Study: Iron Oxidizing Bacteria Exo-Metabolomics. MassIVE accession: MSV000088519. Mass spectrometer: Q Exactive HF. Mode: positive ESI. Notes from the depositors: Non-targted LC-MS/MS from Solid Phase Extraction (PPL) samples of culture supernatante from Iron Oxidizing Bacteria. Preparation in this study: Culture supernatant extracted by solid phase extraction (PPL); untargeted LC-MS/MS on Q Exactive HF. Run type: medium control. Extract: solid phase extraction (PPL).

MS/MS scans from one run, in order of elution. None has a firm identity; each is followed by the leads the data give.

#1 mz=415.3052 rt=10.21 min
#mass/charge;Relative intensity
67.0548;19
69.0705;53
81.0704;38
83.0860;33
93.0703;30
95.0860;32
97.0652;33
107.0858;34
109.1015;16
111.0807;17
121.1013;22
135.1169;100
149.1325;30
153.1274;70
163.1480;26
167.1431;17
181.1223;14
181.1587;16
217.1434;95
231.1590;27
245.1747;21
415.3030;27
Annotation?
Ion formula probably C23H43O6+. (p = 0.63).
Annotated peaks: 415.3030 C23H43O6+ (precursor); 245.1747 C13H25O4+; 231.1590 C12H23O4+; 217.1434 C11H21O4+; 181.1587 C12H21O+; 181.1223 C11H17O2+; 167.1431 C11H19O+; 163.1480 C12H19+; 153.1274 C10H17O+; 149.1325 C11H17+; 135.1169 C10H15+; 121.1013 C9H13+; 111.0807 C7H11O+; 109.1015 C8H13+; 107.0858 C8H11+; 97.0652 C6H9O+; 95.0860 C7H11+; 93.0703 C7H9+; 83.0860 C6H11+; 81.0704 C6H9+; 69.0705 C5H9+; 67.0548 C5H7+

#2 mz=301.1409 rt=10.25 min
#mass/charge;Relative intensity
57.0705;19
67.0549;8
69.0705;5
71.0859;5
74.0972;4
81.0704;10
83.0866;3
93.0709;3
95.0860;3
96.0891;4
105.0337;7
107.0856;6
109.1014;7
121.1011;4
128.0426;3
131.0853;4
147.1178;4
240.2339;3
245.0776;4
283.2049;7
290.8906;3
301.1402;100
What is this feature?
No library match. No formula scored well. By mass alone: 147.1178 C11H15+, 121.1011 C9H13+, 109.1014 C8H13+, 107.0856 C8H11+, 95.0860 C7H11+, 81.0704 C6H9+, 74.0972 C4H12N+, 71.0859 C5H11+, 69.0705 C5H9+, 67.0549 C5H7+, 57.0705 C4H9+.

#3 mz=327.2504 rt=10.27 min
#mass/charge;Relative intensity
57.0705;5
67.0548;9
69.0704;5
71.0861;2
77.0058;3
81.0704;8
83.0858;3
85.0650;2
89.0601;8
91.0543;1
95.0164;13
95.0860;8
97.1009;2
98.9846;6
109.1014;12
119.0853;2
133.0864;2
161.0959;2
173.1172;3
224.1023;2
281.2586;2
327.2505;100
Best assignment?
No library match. No formula scored well. By mass alone: 133.0864 C6H13O3+, 109.1014 C8H13+, 95.0860 C7H11+, 91.0543 C7H7+, 89.0601 C4H9O2+, 85.0650 C5H9O+, 83.0858 C6H11+, 81.0704 C6H9+, 71.0861 C5H11+, 69.0704 C5H9+, 67.0548 C5H7+, 57.0705 C4H9+. Commonly read as 89.0601 (polyethylene glycol unit), though other structures fit.

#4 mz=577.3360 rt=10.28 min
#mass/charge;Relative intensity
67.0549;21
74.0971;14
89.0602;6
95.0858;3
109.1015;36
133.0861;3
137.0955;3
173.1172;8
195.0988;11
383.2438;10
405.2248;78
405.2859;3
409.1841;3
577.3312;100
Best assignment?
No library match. No formula scored well. By mass alone: 109.1015 C8H13+, 89.0602 C4H9O2+, 74.0971 C4H12N+, 67.0549 C5H7+.

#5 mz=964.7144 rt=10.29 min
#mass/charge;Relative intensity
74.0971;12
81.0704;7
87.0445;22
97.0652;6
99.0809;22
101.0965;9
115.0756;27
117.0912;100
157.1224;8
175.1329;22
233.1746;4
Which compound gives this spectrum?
Likely CC(O)COC(C)COC(C)COC(C)COC(C)COC(C)COC(C)COC(C)COC(C)COC(C)COC(C)COC(C)COC(C)COC(C)COC(C)COC(C)CO (C48H98O17, [M+NH4]+). (p = 0.74).
Candidates for C48H98O17 [M+NH4]+, with the chance of each: CC(O)COC(C)COC(C)COC(C)COC(C)COC(C)COC(C)COC(C)COC(C)COC(C)COC(C)COC(C)COC(C)COC(C)COC(C)COC(C)CO (0.74); other (0.26)
Annotated peaks: 233.1746 C12H25O4+; 175.1329 C9H19O3+; 157.1224 C9H17O2+; 117.0912 C6H13O2+; 115.0756 C6H11O2+; 101.0965 C6H13O+; 99.0809 C6H11O+; 97.0652 C6H9O+; 87.0445 C4H7O2+; 81.0704 C6H9+

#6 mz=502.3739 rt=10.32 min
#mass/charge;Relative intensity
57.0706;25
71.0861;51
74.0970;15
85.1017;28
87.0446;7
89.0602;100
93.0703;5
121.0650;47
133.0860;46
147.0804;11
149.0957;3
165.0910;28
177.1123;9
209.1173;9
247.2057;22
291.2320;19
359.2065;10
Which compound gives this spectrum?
[M+NH4]+ of C27H48O7; a weak lead is CCCCCCCCCc1ccc(OCCOCCOCCOCCOCCOCCO)cc1 or something close to it. (p = 0.51).
Candidates for C27H48O7 [M+NH4]+, with the chance of each: CCCCCCC(C)(C)c1ccc(OCCOCCOCCOCCOCCOCCO)cc1 (0.21); CCCCCCCCCc1ccc(OCCOCCOCCOCCOCCOCCO)cc1 (0.14); other (0.65)
Annotated peaks: 247.2057 C17H27O+; 209.1173 C12H17O3+; 165.0910 C10H13O2+; 147.0804 C10H11O+; 121.0650 C8H9O+; 93.0703 C7H9+; 87.0446 C4H7O2+; 85.1017 C6H13+; 71.0861 C5H11+; 57.0706 C4H9+

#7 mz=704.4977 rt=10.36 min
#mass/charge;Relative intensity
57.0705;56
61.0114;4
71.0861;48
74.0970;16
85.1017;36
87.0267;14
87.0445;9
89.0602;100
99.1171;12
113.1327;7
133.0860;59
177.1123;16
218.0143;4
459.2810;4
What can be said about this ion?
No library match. No formula scored well. By mass alone: 133.0860 C6H13O3+, 113.1327 C8H17+, 99.1171 C7H15+, 89.0602 C4H9O2+, 87.0445 C4H7O2+, 85.1017 C6H13+, 74.0970 C4H12N+, 71.0861 C5H11+, 57.0705 C4H9+. Commonly read as 133.0860 (polyethylene glycol unit), 89.0602 (polyethylene glycol unit), though other structures fit.

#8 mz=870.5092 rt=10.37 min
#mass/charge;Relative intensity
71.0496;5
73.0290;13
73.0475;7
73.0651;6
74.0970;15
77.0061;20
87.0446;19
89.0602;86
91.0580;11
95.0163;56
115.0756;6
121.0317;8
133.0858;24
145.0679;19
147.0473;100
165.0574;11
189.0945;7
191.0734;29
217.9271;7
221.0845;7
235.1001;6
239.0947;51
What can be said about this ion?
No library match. No formula scored well. By mass alone: 115.0756 C6H11O2+, 89.0602 C4H9O2+, 87.0446 C4H7O2+, 74.0970 C4H12N+, 73.0651 C4H9O+, 73.0290 C3H5O2+, 71.0496 C4H7O+. Commonly read as 89.0602 (polyethylene glycol unit), though other structures fit.

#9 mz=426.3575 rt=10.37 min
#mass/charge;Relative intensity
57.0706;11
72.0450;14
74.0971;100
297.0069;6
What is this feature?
Ion formula probably C25H48NO4+. (p = 0.78).
Annotated peaks: 74.0971 C4H12N+; 72.0450 C3H6NO+; 57.0706 C4H9+

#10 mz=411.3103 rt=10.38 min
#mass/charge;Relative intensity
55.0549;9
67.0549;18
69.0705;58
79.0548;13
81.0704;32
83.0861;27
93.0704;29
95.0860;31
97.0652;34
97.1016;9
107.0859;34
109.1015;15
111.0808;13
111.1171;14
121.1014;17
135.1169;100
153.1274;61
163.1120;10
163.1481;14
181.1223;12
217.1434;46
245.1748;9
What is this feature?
Ion C24H43O5+, likely [M+H]+ of C24H42O5; structure open. (p = 0.82).
Annotated peaks: 245.1748 C13H25O4+; 217.1434 C11H21O4+; 181.1223 C11H17O2+; 163.1481 C12H19+; 163.1120 C11H15O+; 153.1274 C10H17O+; 135.1169 C10H15+; 121.1014 C9H13+; 111.1171 C8H15+; 111.0808 C7H11O+; 109.1015 C8H13+; 107.0859 C8H11+; 97.1016 C7H13+; 97.0652 C6H9O+; 95.0860 C7H11+; 93.0704 C7H9+; 83.0861 C6H11+; 81.0704 C6H9+; 79.0548 C6H7+; 69.0705 C5H9+; 67.0549 C5H7+; 55.0549 C4H7+

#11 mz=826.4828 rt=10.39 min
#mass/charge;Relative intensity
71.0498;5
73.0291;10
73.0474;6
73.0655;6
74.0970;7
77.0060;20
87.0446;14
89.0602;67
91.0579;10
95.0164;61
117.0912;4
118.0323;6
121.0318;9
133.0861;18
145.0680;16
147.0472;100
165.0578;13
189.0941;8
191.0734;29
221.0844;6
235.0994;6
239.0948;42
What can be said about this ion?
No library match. No formula scored well. By mass alone: 133.0861 C6H13O3+, 89.0602 C4H9O2+, 87.0446 C4H7O2+, 74.0970 C4H12N+, 73.0655 C4H9O+, 73.0291 C3H5O2+. Commonly read as 133.0861 (polyethylene glycol unit), 89.0602 (polyethylene glycol unit), though other structures fit.

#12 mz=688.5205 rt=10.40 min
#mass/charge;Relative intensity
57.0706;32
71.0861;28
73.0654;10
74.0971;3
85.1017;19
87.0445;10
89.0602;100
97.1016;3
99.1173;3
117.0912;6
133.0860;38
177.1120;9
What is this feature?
[M+NH4]+ of C34H70O12; a weak lead is CCCCCCCCCCCCOCCOCCOCCOCCOCCOCCOCCOCCOCCOCCOCCO or something close to it. (p = 0.57).
Candidates for C34H70O12 [M+NH4]+, with the chance of each: CCCCCCCCCCCCOCCOCCOCCOCCOCCOCCOCCOCCOCCOCCOCCO (0.57); other (0.43)
Annotated peaks: 177.1120 C8H17O4+; 133.0860 C6H13O3+; 117.0912 C6H13O2+; 89.0602 C4H9O2+; 87.0445 C4H7O2+; 85.1017 C6H13+; 73.0654 C4H9O+; 71.0861 C5H11+; 57.0706 C4H9+

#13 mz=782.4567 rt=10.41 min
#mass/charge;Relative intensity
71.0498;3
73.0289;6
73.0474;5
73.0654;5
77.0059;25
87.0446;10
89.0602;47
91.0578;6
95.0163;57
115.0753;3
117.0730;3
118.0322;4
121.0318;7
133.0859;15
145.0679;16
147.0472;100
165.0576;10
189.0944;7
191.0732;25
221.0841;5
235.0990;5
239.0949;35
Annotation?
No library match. No formula scored well. By mass alone: 133.0859 C6H13O3+, 89.0602 C4H9O2+, 87.0446 C4H7O2+, 73.0289 C3H5O2+. Commonly read as 89.0602 (polyethylene glycol unit), though other structures fit.

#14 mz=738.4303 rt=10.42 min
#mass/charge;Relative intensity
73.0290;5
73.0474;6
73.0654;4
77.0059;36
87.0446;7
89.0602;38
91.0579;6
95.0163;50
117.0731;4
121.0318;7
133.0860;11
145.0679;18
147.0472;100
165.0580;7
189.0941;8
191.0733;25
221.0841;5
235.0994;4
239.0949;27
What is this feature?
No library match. No formula scored well. By mass alone: 133.0860 C6H13O3+, 89.0602 C4H9O2+, 87.0446 C4H7O2+. Commonly read as 89.0602 (polyethylene glycol unit), though other structures fit.

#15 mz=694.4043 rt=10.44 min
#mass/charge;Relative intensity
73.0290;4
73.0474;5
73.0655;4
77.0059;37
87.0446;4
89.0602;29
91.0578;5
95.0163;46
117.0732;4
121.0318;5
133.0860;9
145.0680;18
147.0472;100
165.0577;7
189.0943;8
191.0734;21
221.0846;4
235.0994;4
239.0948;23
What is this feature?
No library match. No formula scored well. By mass alone: 133.0860 C6H13O3+, 89.0602 C4H9O2+. Commonly read as 89.0602 (polyethylene glycol unit), though other structures fit.

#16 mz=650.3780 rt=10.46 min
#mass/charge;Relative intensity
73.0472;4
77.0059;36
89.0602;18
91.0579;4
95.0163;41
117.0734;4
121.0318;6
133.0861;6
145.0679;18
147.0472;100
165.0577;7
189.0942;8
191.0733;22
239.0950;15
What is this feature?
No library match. No formula scored well. By mass alone: 133.0861 C6H13O3+, 89.0602 C4H9O2+. Commonly read as 89.0602 (polyethylene glycol unit), though other structures fit.

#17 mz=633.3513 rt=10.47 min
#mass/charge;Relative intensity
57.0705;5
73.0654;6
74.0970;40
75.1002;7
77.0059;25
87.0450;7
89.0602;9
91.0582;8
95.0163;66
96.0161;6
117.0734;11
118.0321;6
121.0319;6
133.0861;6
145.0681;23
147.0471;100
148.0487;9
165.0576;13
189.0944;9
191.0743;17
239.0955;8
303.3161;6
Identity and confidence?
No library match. No formula scored well. By mass alone: 133.0861 C6H13O3+, 89.0602 C4H9O2+, 74.0970 C4H12N+, 73.0654 C4H9O+, 57.0705 C4H9+.

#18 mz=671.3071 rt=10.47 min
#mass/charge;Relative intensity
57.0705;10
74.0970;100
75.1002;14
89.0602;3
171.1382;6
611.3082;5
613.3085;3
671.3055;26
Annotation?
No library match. No formula scored well. By mass alone: 171.1382 C10H19O2+, 74.0970 C4H12N+, 57.0705 C4H9+.

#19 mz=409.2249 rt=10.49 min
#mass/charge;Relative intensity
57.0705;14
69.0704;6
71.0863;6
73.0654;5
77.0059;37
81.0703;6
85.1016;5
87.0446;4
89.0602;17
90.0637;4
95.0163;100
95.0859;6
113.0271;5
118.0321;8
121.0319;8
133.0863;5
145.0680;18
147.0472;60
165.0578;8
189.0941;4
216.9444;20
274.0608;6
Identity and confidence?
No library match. No formula scored well. By mass alone: 133.0863 C6H13O3+, 95.0859 C7H11+, 89.0602 C4H9O2+, 81.0703 C6H9+, 73.0654 C4H9O+, 69.0704 C5H9+, 57.0705 C4H9+. Commonly read as 89.0602 (polyethylene glycol unit), though other structures fit.

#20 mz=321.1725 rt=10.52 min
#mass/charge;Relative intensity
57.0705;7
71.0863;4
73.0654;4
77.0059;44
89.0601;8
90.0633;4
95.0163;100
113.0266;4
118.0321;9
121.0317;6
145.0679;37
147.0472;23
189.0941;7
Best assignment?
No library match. No formula scored well. By mass alone: 89.0601 C4H9O2+, 57.0705 C4H9+.

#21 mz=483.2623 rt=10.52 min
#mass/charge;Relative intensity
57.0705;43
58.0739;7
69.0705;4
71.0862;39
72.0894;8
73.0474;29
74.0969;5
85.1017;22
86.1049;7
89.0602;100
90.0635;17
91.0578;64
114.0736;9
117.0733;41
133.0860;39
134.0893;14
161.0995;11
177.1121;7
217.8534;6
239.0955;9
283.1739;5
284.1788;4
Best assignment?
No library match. Formula candidates: C22H43O9S+, score 0.12. By mass alone: 133.0860 C6H13O3+, 89.0602 C4H9O2+, 85.1017 C6H13+, 71.0862 C5H11+, 57.0705 C4H9+. Commonly read as 133.0860 (polyethylene glycol unit), 89.0602 (polyethylene glycol unit), though other structures fit.

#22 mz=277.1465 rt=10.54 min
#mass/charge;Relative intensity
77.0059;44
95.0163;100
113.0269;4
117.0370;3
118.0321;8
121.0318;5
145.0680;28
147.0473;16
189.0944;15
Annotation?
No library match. Formula candidates: C13H25O4S+, score 0.29.
